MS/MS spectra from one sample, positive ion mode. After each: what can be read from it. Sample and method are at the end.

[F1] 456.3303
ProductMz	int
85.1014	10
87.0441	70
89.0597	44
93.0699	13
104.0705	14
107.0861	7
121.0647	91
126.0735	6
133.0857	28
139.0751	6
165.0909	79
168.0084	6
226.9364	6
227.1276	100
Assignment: Small ions: 133.0857 C6H13O3+, 121.0647 C8H9O+, 107.0861 C8H11+, 104.0705 C4H10NO2+, 93.0699 C7H9+, 89.0597 C4H9O2+, 87.0441 C4H7O2+, 85.1014 C6H13+. Often a marker: 133.0857 (polyethylene glycol unit), 89.0597 (polyethylene glycol unit); isomers are possible. Candidate ion formulas, none certain: C25H46NO6+, score 0.35. tR 420 s.

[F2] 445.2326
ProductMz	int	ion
95.0854	1	C7H11+
177.0288	5	C4H11NaO4P+
179.0679	19	C8H12NaO3+
231.0390	3	C7H13NaO5P+
233.0910	1	C8H19NaO4P+
259.0342	19	C8H13NaO6P+
287.1020	7	C11H21NaO5P+
289.1167	1	C11H23NaO5P+
315.0967	23	C12H21NaO6P+
333.1077	8	C12H23NaO7P+
343.1647	9	C15H29NaO5P+
371.1597	5	C16H29NaO6P+
389.1700	22	C16H31NaO7P+
445.2325	100	precursor
Assignment: Tentatively dibutyl 2-dibutoxyphosphorylbutanedioate, CCCCOC(=O)CC(C(=O)OCCCC)P(=O)(OCCCC)OCCCC (C20H39O7P, [M+Na]+). Likely class: Organic phosphonic acids and derivatives. tR 405 s.
Ranked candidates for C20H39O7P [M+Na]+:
dibutyl 2-dibutoxyphosphorylbutanedioate, CCCCOC(=O)CC(C(=O)OCCCC)P(=O)(OCCCC)OCCCC (54%)
CC(C)COC(=O)CC(C(=O)OCC(C)C)P(=O)(OCC(C)C)OCC(C)C (in silico) (6%)
not listed (40%)

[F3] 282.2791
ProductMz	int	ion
81.0700	47	C6H9+
83.0856	84	C6H11+
95.0855	58	C7H11+
97.0649	30	C6H9O+
97.1012	72	C7H13+
100.0757	29	C5H10NO+
107.0854	26	C8H11+
109.1011	26	C8H13+
111.0804	30	C7H11O+
111.1167	30	C8H15+
121.1012	46	C9H13+
135.1165	41	C10H15+
247.2415	42	C18H31+
282.2786	100	precursor
Assignment: Tentatively the lipid FA 18:1 amide (C18H35NO, [M+H]+). tR 431 s.

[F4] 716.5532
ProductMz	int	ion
83.0856	5	C6H11+
85.1012	16	C6H13+
87.0440	10	C4H7O2+
89.0597	100	C4H9O2+
97.1011	3
111.1170	4	C8H15+
117.0909	7	C6H13O2+
131.0697	3
133.0858	39	C6H13O3+
177.1117	7	C8H17O4+
285.2787	5	C18H37O2+
Assignment: [M+NH4]+ of C36H74O12; a weak lead is CCCCCCCCCCCCCCOCCOCCOCCOCCOCCOCCOCCOCCOCCOCCOCCO or something close to it. Likely class: Organooxygen compounds. tR 429 s.
Ranked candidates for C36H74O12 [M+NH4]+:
CCCCCCCCCCCCCCOCCOCCOCCOCCOCCOCCOCCOCCOCCOCCOCCO (69%)
not listed (31%)

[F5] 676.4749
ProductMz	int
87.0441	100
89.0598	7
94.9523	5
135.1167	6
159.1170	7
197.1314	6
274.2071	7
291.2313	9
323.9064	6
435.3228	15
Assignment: Small ions: 159.1170 C12H15+, 135.1167 C10H15+, 89.0598 C4H9O2+, 87.0441 C4H7O2+. tR 412 s.

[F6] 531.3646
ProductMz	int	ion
128.9364	6
134.9301	5
226.8064	5
233.1149	44	C12H18NaO3+
235.1300	6	C12H20NaO3+
288.6878	5
321.2399	18	C18H34NaO3+
343.3941	6
345.8239	4
366.0418	6
414.4420	6
531.3667	100	precursor
Assignment: Composition C30H52NaO6+; not identified further. A better scan would help confirm this. tR 425 s.

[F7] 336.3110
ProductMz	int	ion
85.1013	13	C6H13+
89.0597	100
107.0701	8	C4H11O3+
133.0856	20
151.0965	48	C6H15O4+
229.8893	6
319.2848	31	C18H39O4+
Assignment: Likely Triethylene Glycol Monododecyl Ether, CCCCCCCCCCCCOCCOCCOCCO or a close isomer (C18H38O4, [M+NH4]+). Likely class: Organooxygen compounds. tR 399 s.
Ranked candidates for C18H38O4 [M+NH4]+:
Triethylene Glycol Monododecyl Ether, CCCCCCCCCCCCOCCOCCOCCO (72%)
2-[2-[2-(10-methylundecoxy)ethoxy]ethoxy]ethanol, CC(C)CCCCCCCCCOCCOCCOCCO (6%)
2-[2-[2-(3-methylundecoxy)ethoxy]ethoxy]ethanol, CCCCCCCCC(C)CCOCCOCCOCCO (5%)
2-[2-[2-(9-methylundecoxy)ethoxy]ethoxy]ethanol, CCC(C)CCCCCCCCOCCOCCOCCO (4%)
2-[2-[2-(5-methylundecoxy)ethoxy]ethoxy]ethanol, CCCCCCC(C)CCCCOCCOCCOCCO (3%)
not listed (10%)

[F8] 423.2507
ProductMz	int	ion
134.9839	4
152.9947	32	C3H6O5P+
162.9791	30	C4H4O5P+
180.9896	100	C4H6O6P+
199.0000	5	C4H8O7P+
237.0523	7	C8H14O6P+
Assignment: Tentatively dibutyl 2-dibutoxyphosphorylbutanedioate, CCCCOC(=O)CC(C(=O)OCCCC)P(=O)(OCCCC)OCCCC (C20H39O7P, [M+H]+). Likely class: Organic phosphonic acids and derivatives. tR 404 s.
Ranked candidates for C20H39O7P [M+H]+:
dibutyl 2-dibutoxyphosphorylbutanedioate, CCCCOC(=O)CC(C(=O)OCCCC)P(=O)(OCCCC)OCCCC (64%)
not listed (36%)

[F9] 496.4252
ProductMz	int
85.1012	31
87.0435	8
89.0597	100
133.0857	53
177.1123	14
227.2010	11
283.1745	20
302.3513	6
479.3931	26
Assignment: Small ions: 133.0857 C6H13O3+, 89.0597 C4H9O2+, 87.0435 C4H7O2+, 85.1012 C6H13+. Often a marker: 133.0857 (polyethylene glycol unit), 89.0597 (polyethylene glycol unit); isomers are possible. tR 410 s.

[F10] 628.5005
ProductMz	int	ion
83.0857	4	C6H11+
85.1012	21	C6H13+
87.0441	8	C4H7O2+
89.0597	100	C4H9O2+
97.1011	5	C7H13+
117.0907	5	C6H13O2+
133.0859	38	C6H13O3+
177.1121	11	C8H17O4+
285.2788	3
611.4702	5	C32H67O10+
Assignment: [M+NH4]+ of C32H66O10; a weak lead is CCCCCCCCCCCCCCOCCOCCOCCOCCOCCOCCOCCOCCOCCO or something close to it. Likely class: Organooxygen compounds. tR 432 s.

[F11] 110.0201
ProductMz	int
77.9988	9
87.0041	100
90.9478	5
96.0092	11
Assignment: Probably not a sample metabolite as such: magnesium adduct ion, MgC2H4N3O+. tR 427 s.

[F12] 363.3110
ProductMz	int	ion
85.1013	18	C6H13+
89.0598	100
107.0703	5	C4H11O3+
133.0859	26
151.0965	3
177.1125	4
195.1225	18	C8H19O5+
363.3109	4	precursor
Assignment: [M+H]+ of C20H42O5; a weak lead is 3,6,9,12-Tetraoxatetracosan-1-ol, CCCCCCCCCCCCOCCOCCOCCOCCO or something close to it. Likely class: Organooxygen compounds. tR 399 s.
Ranked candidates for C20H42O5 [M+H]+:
3,6,9,12-Tetraoxatetracosan-1-ol, CCCCCCCCCCCCOCCOCCOCCOCCO (30%)
2-[2-[2-[2-(3-methylundecoxy)ethoxy]ethoxy]ethoxy]ethanol, CCCCCCCCC(C)CCOCCOCCOCCOCCO (3%)
not listed (67%)

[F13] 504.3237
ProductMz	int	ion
263.0465	16	C13H12O4P+
319.1092	38	C17H20O4P+
375.1719	100	C21H28O4P+
431.2345	59	C25H36O4P+
487.2972	41	C29H44O4P+
Assignment: Tentatively CC(C)(C)c1cc2c(c(C(C)(C)C)c1)OP(=O)(O)Oc1c(cc(C(C)(C)C)cc1C(C)(C)C)C2 (C29H43O4P, [M+NH4]+). tR 416 s.
Ranked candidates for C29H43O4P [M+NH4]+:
CC(C)(C)c1cc2c(c(C(C)(C)C)c1)OP(=O)(O)Oc1c(cc(C(C)(C)C)cc1C(C)(C)C)C2 (63%)
not listed (37%)

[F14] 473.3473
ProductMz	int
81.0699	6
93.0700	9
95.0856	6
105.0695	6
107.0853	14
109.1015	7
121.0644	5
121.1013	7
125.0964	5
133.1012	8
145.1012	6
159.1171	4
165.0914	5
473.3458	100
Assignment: Candidate ion formulas, none certain: C26H49O7+, score 0.63. Top candidate: [M+H]+ of C26H48O7. Assuming C26H49O7+: peaks explained: 165.0914 C10H13O2+, 159.1171 C12H15+, 145.1012 C11H13+, 133.1012 C10H13+, 121.1013 C9H13+, 121.0644 C8H9O+, 109.1015 C8H13+, 107.0853 C8H11+, 105.0695 C8H9+, 95.0856 C7H11+, 93.0700 C7H9+, 81.0699 C6H9+. tR 397 s.

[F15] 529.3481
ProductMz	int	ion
95.0854	11	C7H11+
107.0855	11	C8H11+
119.0856	18	C9H11+
133.1009	9	C10H13+
147.1167	10	C11H15+
159.1172	11	C12H15+
187.1119	25	C13H15O+
189.1635	36	C14H21+
205.1220	11	C13H17O2+
219.1374	17	C14H19O2+
451.3207	29	C30H43O3+
469.3316	14	C30H45O4+
511.3411	29	C30H48NaO5+
529.3504	100	precursor
Assignment: Best ion formula, uncertain: C30H50NaO6+. A better scan would help confirm this. tR 411 s.

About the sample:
Source given for the study: Homo sapiens
Instrument: Q Exactive
Preparation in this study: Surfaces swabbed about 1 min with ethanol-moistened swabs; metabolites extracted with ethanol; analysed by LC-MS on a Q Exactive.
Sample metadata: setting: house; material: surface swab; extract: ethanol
Title: Homechem LCMS data
Keywords: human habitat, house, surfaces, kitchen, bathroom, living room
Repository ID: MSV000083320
